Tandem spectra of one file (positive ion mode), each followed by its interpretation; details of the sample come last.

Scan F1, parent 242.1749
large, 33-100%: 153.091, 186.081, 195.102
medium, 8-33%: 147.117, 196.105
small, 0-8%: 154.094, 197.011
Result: Likely formula C13H20O3 ([M+NH4]+, ion C13H24NO3+). Much of the strong signal is not assigned to this ion. Eluted at 3.1 min.

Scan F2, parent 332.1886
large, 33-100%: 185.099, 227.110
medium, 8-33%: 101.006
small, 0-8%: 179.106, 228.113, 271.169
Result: Best ion formula, uncertain: C16H30NO4S+. Estimated probability 0.51. Eluted at 3.1 min.
Annotated peaks: 227.110 C12H19O2S+; 185.099 C10H17OS+; 179.106 C11H15O2+; 101.006 C4H5OS+

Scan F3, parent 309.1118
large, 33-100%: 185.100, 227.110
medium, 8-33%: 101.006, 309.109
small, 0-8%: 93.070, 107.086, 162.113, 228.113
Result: Fragments with one fitting formula: 162.113 C7H16NO3+, 107.086 C8H11+, 93.070 C7H9+. No confident formula. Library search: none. Eluted at 3.1 min.

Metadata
Source given for the study: environmental samples
MS platform: Q Exactive
Preparation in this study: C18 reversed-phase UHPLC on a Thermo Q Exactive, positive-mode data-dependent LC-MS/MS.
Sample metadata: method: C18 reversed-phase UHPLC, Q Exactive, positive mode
Project: EMP 500 Metabolomics
